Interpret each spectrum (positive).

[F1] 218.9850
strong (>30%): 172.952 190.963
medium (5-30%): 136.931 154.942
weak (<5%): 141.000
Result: Likely inorganic or metal-containing ion. Confidence 0.80. RT = 53.1 min

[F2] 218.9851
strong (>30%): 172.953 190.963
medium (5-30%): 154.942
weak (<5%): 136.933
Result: Likely inorganic or metal-containing ion. Confidence 0.80. RT = 53.3 min

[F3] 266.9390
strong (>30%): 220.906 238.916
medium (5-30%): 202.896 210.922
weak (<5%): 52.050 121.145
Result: Likely inorganic or metal-containing ion. Confidence 0.80. RT = 53.1 min

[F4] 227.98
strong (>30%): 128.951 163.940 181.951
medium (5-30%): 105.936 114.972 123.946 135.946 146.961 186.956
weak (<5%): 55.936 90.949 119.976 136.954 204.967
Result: Likely inorganic or metal-containing ion. Confidence 0.80. RT = 53.2 min

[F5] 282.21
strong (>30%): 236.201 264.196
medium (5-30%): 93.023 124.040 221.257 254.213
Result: Not annotated. RT = 53.2 min

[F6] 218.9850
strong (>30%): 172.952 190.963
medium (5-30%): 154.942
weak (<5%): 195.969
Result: Likely inorganic or metal-containing ion. Confidence 0.80. RT = 53.2 min

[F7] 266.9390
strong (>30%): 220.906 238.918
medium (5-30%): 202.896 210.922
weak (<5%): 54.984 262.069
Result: Likely inorganic or metal-containing ion. Confidence 0.80. RT = 53.2 min

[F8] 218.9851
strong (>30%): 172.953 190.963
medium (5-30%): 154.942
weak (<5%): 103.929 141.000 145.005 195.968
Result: Likely inorganic or metal-containing ion. Confidence 0.80. RT = 53.3 min

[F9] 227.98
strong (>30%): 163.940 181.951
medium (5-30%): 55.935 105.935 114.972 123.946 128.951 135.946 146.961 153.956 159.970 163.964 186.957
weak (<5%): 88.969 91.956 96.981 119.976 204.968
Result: Likely inorganic or metal-containing ion. Confidence 0.80. RT = 53.1 min

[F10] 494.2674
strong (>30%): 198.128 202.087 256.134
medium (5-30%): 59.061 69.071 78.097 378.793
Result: Small ions: 69.071 C5H9+, 59.061 C2H7N2+. RT = 53.3 min

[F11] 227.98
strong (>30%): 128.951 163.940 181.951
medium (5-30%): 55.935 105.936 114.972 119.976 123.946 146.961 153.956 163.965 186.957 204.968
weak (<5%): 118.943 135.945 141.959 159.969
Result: Likely inorganic or metal-containing ion. Confidence 0.80. RT = 53.2 min

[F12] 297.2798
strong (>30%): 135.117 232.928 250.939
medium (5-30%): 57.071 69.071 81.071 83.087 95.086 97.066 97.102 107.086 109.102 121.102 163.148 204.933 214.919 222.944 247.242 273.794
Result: Small ions: 109.102 C8H13+, 97.102 C7H13+, 95.086 C7H11+, 83.087 C6H11+, 81.071 C6H9+, 69.071 C5H9+, 57.071 C4H9+. RT = 53.2 min

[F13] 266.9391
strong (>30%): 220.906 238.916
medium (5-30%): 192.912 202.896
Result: Likely inorganic or metal-containing ion. Confidence 0.80. RT = 53.3 min

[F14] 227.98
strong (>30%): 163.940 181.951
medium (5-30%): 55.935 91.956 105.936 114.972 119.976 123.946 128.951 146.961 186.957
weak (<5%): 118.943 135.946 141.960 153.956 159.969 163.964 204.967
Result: Likely inorganic or metal-containing ion. Confidence 0.80. RT = 53.2 min

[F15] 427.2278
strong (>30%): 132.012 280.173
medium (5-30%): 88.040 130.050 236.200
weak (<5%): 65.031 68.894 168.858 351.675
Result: Small ions: 88.040 C3H6NO2+. RT = 53.1 min

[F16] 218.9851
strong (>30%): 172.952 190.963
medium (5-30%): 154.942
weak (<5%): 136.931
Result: Likely inorganic or metal-containing ion. Confidence 0.80. RT = 53.2 min

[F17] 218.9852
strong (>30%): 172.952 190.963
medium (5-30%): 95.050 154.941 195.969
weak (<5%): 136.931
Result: Likely inorganic or metal-containing ion. Confidence 0.80. RT = 53.3 min

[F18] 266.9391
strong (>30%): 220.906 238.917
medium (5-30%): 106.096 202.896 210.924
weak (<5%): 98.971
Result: Likely inorganic or metal-containing ion. Confidence 0.80. RT = 53.3 min

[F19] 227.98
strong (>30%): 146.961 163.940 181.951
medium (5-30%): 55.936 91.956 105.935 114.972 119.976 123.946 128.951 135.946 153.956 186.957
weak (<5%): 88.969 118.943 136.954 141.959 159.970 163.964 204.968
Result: Likely inorganic or metal-containing ion. Confidence 0.80. RT = 53.3 min

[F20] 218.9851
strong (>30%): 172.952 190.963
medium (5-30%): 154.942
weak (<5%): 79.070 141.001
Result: Likely inorganic or metal-containing ion. Confidence 0.80. RT = 53.2 min

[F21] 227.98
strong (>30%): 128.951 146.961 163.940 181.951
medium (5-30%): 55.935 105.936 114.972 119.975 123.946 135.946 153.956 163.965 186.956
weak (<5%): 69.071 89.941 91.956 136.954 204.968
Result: Likely inorganic or metal-containing ion. Confidence 0.80. RT = 53.3 min

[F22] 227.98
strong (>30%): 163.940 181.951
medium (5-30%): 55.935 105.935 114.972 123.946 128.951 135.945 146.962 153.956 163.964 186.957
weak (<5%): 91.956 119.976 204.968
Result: Likely inorganic or metal-containing ion. Confidence 0.80. RT = 53.2 min

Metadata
Sample origin: Streptomyces coelicolor
Instrument: Diones UltiMate 3000
Preparation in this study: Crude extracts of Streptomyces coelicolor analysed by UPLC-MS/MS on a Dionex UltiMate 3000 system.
Dataset: Streptomyces data August 2019
Repository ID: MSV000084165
